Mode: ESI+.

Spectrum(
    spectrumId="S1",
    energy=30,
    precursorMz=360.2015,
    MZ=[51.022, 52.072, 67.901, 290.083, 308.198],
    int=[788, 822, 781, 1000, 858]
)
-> Best ion formula, uncertain: C17H30NO7+. Another ion of the same compound would help confirm this. Some main peaks are unassigned, so the spectrum may be mixed. Observed at 11.1 min.

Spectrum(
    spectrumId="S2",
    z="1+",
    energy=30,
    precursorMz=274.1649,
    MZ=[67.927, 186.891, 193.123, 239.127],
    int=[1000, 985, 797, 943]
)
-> Ion formula C13H24NO5+; adduct and structure open. This scan alone may not settle the call. Observed at 11.1 min.

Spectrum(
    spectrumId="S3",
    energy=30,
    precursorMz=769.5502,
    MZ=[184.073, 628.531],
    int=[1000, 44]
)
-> A weak lead: PC 34:5, C42H74NO8P, [M+NH4]+. This scan alone may not settle the call. Confidence 0.65. Observed at 11.1 min.
Peak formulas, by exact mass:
- 184.073: C5H15NO4P+

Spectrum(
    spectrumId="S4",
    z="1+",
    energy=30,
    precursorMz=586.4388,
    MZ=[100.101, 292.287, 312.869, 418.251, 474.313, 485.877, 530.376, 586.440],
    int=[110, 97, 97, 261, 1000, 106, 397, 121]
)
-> Ion C36H61NO3P+, likely [M+H]+ of C36H60NO3P; structure open. Class: Benzene and substituted derivatives. This scan alone may not settle the call. Confidence 0.77. Observed at 11.1 min.
Ranked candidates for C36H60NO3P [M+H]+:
- CCCCN(CCCC)P(=O)(Oc1ccc(C(C)(C)C)cc1C(C)(C)C)Oc1ccc(C(C)(C)C)cc1C(C)(C)C (in silico): 0.09
- CC(C)(C)c1cc(C(C)(C)C)c(OP(N)(=O)Oc2c(C(C)(C)C)cc(C(C)(C)C)cc2C(C)(C)C)c(C(C)(C)C)c1 (in silico): 0.03
- none of these: 0.88
Peak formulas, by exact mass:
- 418.251: C24H37NO3P+ (loss of C12H24)
- 474.313: C28H45NO3P+ (loss of C8H16)
- 530.376: C32H53NO3P+ (loss of C4H8)
- 586.440: C36H61NO3P+ (precursor)

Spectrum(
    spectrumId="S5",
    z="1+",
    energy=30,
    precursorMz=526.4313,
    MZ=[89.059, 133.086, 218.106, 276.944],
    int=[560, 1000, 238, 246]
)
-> Best ion formula, uncertain: C27H60NO8+. Confidence 0.62. Observed at 11.1 min.

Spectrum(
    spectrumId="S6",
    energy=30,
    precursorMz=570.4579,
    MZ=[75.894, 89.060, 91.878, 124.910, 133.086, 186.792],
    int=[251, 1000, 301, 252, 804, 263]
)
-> Ion C29H64NO9+, likely [M+NH4]+ of C29H60O9; structure open. This scan alone may not settle the call. Confidence 0.81. Observed at 11.1 min.
Ranked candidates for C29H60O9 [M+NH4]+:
- CCCCCCCCCCCCCOCCOCCOCCOCCOCCOCCOCCOCCO: 0.30
- CCCCCCCCCCCC(C)OCCOCCOCCOCCOCCOCCOCCOCCO: 0.04
- CC(C)CCCCCCCCCCOCCOCCOCCOCCOCCOCCOCCOCCO: 0.03
- none of these: 0.63
Peak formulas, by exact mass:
- 89.060: C4H9O2+
- 133.086: C6H13O3+

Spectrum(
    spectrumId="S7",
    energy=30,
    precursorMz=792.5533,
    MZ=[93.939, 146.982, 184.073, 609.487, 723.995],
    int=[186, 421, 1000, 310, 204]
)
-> Best ion formula, uncertain: C43H80NNaO8P+. Class: Glycerophospholipids. Another ion of the same compound would help confirm this. Confidence 0.89. Observed at 11.1 min.
Peak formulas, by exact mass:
- 146.982: C2H5NaO4P+
- 609.487: C40H65O4+ (loss of C3H15NNaO4P)

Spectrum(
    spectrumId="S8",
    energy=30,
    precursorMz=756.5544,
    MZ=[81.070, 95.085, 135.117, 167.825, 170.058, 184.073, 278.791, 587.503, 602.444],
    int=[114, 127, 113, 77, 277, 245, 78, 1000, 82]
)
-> [M+H]+ of C42H78NO8P; a weak lead is PE-NMe2(20:3(5Z,8Z,11Z)/15:0), CCCCCCCCC=CCC=CCC=CCCCC(=O)OCC(COP(=O)(O)OCCN(C)C)OC(=O)CCCCCCCCCCCCCC or something close to it. Confidence 0.53. Observed at 11.1 min.
Ranked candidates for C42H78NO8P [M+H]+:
- PE-NMe2(15:0/20:3(5Z,8Z,11Z)), CCCCCCCCC=CCC=CCC=CCCCC(=O)OC(COC(=O)CCCCCCCCCCCCCC)COP(=O)(O)OCCN(C)C: 0.10
- PE-NMe2(20:3(5Z,8Z,11Z)/15:0), CCCCCCCCC=CCC=CCC=CCCCC(=O)OCC(COP(=O)(O)OCCN(C)C)OC(=O)CCCCCCCCCCCCCC: 0.06
- CCCCCC=CCC=CCCCCCCCC(=O)OCC(COP(=O)(O)OCCN(C)C)OC(=O)CCCCCCCC=CCCCCCCC (in silico): 0.03
- none of these: 0.81
Peak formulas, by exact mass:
- 81.070: C6H9+
- 95.085: C7H11+
- 135.117: C10H15+
- 170.058: C4H13NO4P+
- 184.073: C5H15NO4P+
- 587.503: C38H67O4+ (loss of C4H12NO4P)

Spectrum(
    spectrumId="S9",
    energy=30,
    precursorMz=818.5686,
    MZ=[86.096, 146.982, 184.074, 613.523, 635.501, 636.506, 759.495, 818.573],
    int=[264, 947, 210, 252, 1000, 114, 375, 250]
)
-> Best ion formula, uncertain: C45H82NNaO8P+. Class: Glycerophospholipids. Confidence 0.61. Observed at 11.1 min.
Peak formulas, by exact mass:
- 86.096: C5H12N+
- 146.982: C2H5NaO4P+
- 818.573: C45H82NNaO8P+ (precursor)

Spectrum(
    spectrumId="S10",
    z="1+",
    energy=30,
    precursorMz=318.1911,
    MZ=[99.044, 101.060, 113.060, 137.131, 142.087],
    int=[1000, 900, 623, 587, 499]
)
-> Best ion formula, uncertain: C15H28NO6+. Confidence 0.68. Observed at 11.1 min.
Peak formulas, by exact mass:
- 99.044: C5H7O2+
- 101.060: C5H9O2+
- 113.060: C6H9O2+
- 137.131: C10H17+ (loss of C5H11NO6)
- 142.087: C7H12NO2+ (loss of C8H16O4)

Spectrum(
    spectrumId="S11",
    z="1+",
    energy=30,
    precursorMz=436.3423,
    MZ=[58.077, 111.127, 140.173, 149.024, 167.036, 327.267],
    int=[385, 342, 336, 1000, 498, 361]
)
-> Best ion formula, uncertain: C26H46NO4+. Confidence 0.52. Observed at 11.1 min.
Peak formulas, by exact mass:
- 149.024: C8H5O3+
- 327.267: C23H35O+ (loss of C3H11NO3)

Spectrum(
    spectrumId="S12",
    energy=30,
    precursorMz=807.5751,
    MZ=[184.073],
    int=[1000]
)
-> Probably PC 38:6, C46H80NO8P, as [M+H]+. What was isolated is the M+1 isotope of that ion. Confidence 0.75. Observed at 11.1 min.

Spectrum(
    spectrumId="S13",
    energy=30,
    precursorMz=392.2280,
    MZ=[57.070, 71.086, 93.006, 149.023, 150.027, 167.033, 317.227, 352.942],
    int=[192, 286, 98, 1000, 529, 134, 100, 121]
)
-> Best ion formula, uncertain: C18H34NO8+. The call may need more than this one scan. Confidence 0.73. The spectrum may be mixed. Observed at 11.1 min.
Peak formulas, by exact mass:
- 57.070: C4H9+
- 71.086: C5H11+
- 149.023: C8H5O3+
- 167.033: C8H7O4+

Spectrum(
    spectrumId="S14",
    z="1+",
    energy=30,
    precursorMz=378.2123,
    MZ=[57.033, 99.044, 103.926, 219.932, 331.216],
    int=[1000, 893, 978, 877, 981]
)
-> Best ion formula, uncertain: C17H32NO8+. This scan alone may not settle the call. Some main peaks are unassigned, so the spectrum may be mixed. Observed at 11.2 min.

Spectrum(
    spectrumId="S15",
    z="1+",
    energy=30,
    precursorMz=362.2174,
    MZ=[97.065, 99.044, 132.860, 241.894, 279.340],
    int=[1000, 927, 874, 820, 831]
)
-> Best ion formula, uncertain: C17H32NO7+. This scan alone may not settle the call. Some main peaks are unassigned, so the spectrum may be mixed. Observed at 11.2 min.

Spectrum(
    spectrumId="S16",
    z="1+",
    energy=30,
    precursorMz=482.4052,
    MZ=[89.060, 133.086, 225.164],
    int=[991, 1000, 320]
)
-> Ion C25H56NO7+, likely [M+NH4]+ of C25H52O7; structure open. This scan alone may not settle the call. Confidence 0.92. Observed at 11.2 min.
Ranked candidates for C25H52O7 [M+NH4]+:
- CCCCCCCCCCCCCOCCOCCOCCOCCOCCOCCO: 0.30
- CCCCCCCCCCCC(C)OCCOCCOCCOCCOCCOCCO (in silico): 0.04
- CC(C)CCCCCCCCCCOCCOCCOCCOCCOCCOCCO: 0.03
- none of these: 0.63
Peak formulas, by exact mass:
- 225.164: C17H21+

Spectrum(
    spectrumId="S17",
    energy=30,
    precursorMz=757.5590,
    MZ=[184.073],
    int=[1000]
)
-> [M+H]+ of C42H78NO8P; a weak lead is PE-NMe2(20:3(5Z,8Z,11Z)/15:0), CCCCCCCCC=CCC=CCC=CCCCC(=O)OCC(COP(=O)(O)OCCN(C)C)OC(=O)CCCCCCCCCCCCCC or something close to it. What was isolated is the M+1 isotope of that ion. Confidence 0.51. Observed at 11.2 min.

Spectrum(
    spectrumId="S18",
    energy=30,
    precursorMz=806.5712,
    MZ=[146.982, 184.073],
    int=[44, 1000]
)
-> Ion C46H81NO8P+, likely [M+H]+ of C46H80NO8P; structure open. Class: Glycerophospholipids. Confidence 0.72. Observed at 11.2 min.
Peak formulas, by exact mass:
- 184.073: C5H15NO4P+

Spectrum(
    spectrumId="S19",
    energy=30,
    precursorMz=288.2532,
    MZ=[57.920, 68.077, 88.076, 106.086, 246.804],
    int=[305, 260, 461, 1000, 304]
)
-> [M+H]+ of C16H33NO3; a weak lead is Lauryl diethanolamide, CCCCCCCCCCCC(=O)N(CCO)CCO or something close to it. Confidence 0.54. The spectrum may be mixed. Observed at 11.2 min.
Ranked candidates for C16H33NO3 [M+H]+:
- Lauryl diethanolamide, CCCCCCCCCCCC(=O)N(CCO)CCO: 0.32
- none of these: 0.68
Peak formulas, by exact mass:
- 88.076: C4H10NO+
- 106.086: C4H12NO2+ (loss of C12H22O)

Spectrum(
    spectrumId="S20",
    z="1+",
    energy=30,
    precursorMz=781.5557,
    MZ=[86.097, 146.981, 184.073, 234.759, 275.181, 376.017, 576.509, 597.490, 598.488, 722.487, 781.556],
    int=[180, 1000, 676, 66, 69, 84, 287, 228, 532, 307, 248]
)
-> A weak lead: PC 34:2, C42H80NO8P, [M+Na]+. What was isolated is the M+1 isotope of that ion. Confidence 0.64. Observed at 11.2 min.

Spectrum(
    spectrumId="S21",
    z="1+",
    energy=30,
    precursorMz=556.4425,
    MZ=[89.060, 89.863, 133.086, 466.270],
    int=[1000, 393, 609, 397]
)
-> Best ion formula, uncertain: C28H62NO9+. Confidence 0.89. Observed at 11.2 min.
Ranked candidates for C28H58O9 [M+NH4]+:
- Octaethylene glycol monododecyl ether, CCCCCCCCCCCCOCCOCCOCCOCCOCCOCCOCCOCCO: 0.30
- CCCCCCOCCOCCOCCOCCOCCOCCOCCOCCOCCCCCC: 0.06
- CCCCCCCOCCOCCOCCOCCOCCOCCOCCOCCOCCCCC: 0.05
- none of these: 0.59
Peak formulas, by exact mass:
- 89.060: C4H9O2+
- 133.086: C6H13O3+

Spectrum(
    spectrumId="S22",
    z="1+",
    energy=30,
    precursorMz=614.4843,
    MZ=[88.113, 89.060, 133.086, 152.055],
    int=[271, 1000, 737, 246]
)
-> Best ion formula, uncertain: C31H68NO10+. Confidence 0.72. Observed at 11.2 min.
Peak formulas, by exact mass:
- 89.060: C4H9O2+
- 133.086: C6H13O3+
- 152.055: C4H10NO5+

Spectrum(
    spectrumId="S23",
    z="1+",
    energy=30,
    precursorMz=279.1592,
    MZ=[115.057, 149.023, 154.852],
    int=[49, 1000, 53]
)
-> Best ion formula, uncertain: C16H23O4+. Class: Benzene and substituted derivatives. Confidence 0.89. Observed at 11.2 min.
Ranked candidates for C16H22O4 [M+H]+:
- Dibutyl phthalate, CCCCOC(=O)c1ccccc1C(=O)OCCCC: 0.26
- Diisobutyl phthalate, CC(C)COC(=O)c1ccccc1C(=O)OCC(C)C: 0.05
- Octyl hydrogen phthalate, CCCCCCCCOC(=O)c1ccccc1C(=O)O: 0.04
- none of these: 0.65
Peak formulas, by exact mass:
- 149.023: C8H5O3+ (loss of C8H18O)

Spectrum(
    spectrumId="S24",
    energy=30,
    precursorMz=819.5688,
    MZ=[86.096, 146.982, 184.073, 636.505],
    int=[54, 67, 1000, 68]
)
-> Best ion formula, uncertain: C45H82NNaO8P+. What was isolated is the M+1 isotope of that ion. Confidence 0.68. Observed at 11.2 min.

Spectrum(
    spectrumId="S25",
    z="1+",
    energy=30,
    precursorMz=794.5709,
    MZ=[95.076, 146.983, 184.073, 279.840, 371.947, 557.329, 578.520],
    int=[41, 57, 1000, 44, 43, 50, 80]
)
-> Ion C45H81NO8P+, likely [M+H]+ of C45H80NO8P; structure open. Class: Glycerophospholipids. This scan alone may not settle the call. Confidence 0.93. Observed at 11.2 min.
Peak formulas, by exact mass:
- 184.073: C5H15NO4P+

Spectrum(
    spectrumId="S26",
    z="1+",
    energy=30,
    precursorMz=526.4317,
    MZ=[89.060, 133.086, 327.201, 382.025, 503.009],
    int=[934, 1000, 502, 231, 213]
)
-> Ion C27H60NO8+, likely [M+NH4]+ of C27H56O8; structure open. This scan alone may not settle the call. Confidence 0.83. Observed at 11.2 min.
Ranked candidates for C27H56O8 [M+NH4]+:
- CCCCCCCCCCCCCOCCOCCOCCOCCOCCOCCOCCO: 0.21
- CCCCCCCCCCCC(C)OCCOCCOCCOCCOCCOCCOCCO (in silico): 0.05
- none of these: 0.74
Peak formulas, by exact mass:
- 327.201: C14H31O8+ (loss of C13H29N)

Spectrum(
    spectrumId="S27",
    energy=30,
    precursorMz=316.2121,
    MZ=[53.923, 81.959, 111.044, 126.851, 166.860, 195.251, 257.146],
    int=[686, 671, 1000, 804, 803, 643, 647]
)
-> Best ion formula, uncertain: C16H30NO5+. Some main peaks are unassigned, so the spectrum may be mixed. The spectrum may be mixed. Observed at 11.2 min.

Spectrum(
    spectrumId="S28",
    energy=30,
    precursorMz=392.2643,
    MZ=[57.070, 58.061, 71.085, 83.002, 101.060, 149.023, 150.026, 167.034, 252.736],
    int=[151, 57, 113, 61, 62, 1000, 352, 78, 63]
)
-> Best ion formula, uncertain: C19H38NO7+. Another ion of the same compound would help confirm this. Confidence 0.67. The spectrum may be mixed. Observed at 11.2 min.
Peak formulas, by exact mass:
- 57.070: C4H9+
- 71.085: C5H11+
- 101.060: C5H9O2+
- 149.023: C8H5O3+
- 167.034: C8H7O4+

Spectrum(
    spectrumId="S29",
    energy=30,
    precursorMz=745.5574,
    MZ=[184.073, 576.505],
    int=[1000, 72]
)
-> [M+H]+ of C41H78NO8P; a weak lead is CCCCCCC=CCCCCCCCC(=O)OCC(COP(=O)(O)OCCN(C)C)OC(=O)CCCCCCCCC=CCCCCCCC or something close to it. Class: Glycerophospholipids. What was isolated is the M+1 isotope of that ion. Confidence 0.52. Observed at 11.2 min.

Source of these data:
Mass spectrometer: Thermo Orbitrap ID-X Tribrid
Method: positive mode lipidomics, C18
Run type: pooled QC
Sample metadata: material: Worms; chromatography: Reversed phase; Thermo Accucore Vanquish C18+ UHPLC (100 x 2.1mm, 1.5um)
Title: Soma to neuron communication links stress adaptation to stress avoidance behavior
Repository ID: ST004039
